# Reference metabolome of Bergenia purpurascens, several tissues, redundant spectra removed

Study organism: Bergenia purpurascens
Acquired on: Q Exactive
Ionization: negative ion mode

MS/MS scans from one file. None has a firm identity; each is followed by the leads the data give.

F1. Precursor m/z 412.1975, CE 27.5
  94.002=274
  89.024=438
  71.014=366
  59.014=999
Best ion formula, uncertain: C20H30NO8-.
Peak assignments: 89.024 C3H5O3- | 71.014 C3H3O2- | 59.014 C2H3O2-

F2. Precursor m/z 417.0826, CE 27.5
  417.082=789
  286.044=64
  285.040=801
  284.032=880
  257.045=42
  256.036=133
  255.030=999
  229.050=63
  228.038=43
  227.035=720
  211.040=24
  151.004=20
[M-H]- of C20H18O10; probably Juglanin, O=c1c(OC2OC(CO)C(O)C2O)c(-c2ccc(O)cc2)oc2cc(O)cc(O)c12 or a near isomer. Likely class: Flavonoids.
Candidates for C20H18O10 [M-H]-, with the chance of each: Juglanin, O=c1c(OC2OC(CO)C(O)C2O)c(-c2ccc(O)cc2)oc2cc(O)cc(O)c12: 0.20 | Kaempferol-3-O-arabinoside, O=c1c(OC2OCC(O)C(O)C2O)c(-c2ccc(O)cc2)oc2cc(O)cc(O)c12: 0.14 | not listed: 0.66
Peak assignments: 417.082 C20H17O10- (precursor) | 285.040 C15H9O6- | 284.032 C15H8O6-• | 257.045 C14H9O5- | 229.050 C13H9O4- | 227.035 C13H7O4-

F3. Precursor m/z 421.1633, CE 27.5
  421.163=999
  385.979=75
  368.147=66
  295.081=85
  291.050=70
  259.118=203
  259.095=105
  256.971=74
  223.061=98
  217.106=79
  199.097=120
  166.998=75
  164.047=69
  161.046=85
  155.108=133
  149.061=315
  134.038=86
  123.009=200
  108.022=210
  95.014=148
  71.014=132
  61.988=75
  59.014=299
Low-mass fragments fit 155.108 C9H15O2-, 95.014 C5H3O2-, 71.014 C3H3O2-, 59.014 C2H3O2-.

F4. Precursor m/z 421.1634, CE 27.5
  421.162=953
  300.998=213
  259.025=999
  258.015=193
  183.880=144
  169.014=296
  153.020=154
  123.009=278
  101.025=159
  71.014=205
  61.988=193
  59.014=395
Low-mass fragments fit 101.025 C4H5O3-, 71.014 C3H3O2-, 59.014 C2H3O2-.

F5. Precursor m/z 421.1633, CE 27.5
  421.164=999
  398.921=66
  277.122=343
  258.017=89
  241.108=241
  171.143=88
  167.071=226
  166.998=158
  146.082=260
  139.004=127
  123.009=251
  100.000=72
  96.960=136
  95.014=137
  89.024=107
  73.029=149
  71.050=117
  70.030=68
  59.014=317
Low-mass fragments fit 146.082 C6H12NO3-, 95.014 C5H3O2-, 89.024 C3H5O3-, 73.029 C3H5O2-, 71.050 C4H7O-, 70.030 C3H4NO-, 59.014 C2H3O2-. Commonly read as 89.024 (lactate), though other structures fit.

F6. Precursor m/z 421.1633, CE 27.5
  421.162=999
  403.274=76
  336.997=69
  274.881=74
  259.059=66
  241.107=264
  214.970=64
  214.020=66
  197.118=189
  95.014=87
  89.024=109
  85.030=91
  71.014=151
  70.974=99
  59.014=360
Low-mass fragments fit 95.014 C5H3O2-, 89.024 C3H5O3-, 85.030 C4H5O2-, 71.014 C3H3O2-, 59.014 C2H3O2-. Commonly read as 89.024 (lactate), though other structures fit.

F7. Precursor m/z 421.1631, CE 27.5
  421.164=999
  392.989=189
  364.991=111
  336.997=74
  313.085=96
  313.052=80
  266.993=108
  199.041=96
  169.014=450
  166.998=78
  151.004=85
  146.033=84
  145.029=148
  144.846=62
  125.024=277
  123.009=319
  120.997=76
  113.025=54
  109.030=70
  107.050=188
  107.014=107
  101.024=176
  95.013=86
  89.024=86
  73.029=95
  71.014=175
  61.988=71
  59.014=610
Low-mass fragments fit 125.024 C6H5O3-, 113.025 C5H5O3-, 109.030 C6H5O2-, 107.050 C7H7O-, 101.024 C4H5O3-, 95.013 C5H3O2-, 89.024 C3H5O3-, 73.029 C3H5O2-, 71.014 C3H3O2-, 59.014 C2H3O2-.

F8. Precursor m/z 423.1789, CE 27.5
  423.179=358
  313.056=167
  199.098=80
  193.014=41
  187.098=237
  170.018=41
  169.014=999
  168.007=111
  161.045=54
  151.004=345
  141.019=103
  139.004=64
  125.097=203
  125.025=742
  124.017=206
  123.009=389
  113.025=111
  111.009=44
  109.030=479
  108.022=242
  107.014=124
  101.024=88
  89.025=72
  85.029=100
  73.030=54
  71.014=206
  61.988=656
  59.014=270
Low-mass fragments fit 125.097 C8H13O-, 125.025 C6H5O3-, 113.025 C5H5O3-, 109.030 C6H5O2-, 101.024 C4H5O3-, 89.025 C3H5O3-, 85.029 C4H5O2-, 73.030 C3H5O2-, 71.014 C3H3O2-, 59.014 C2H3O2-.
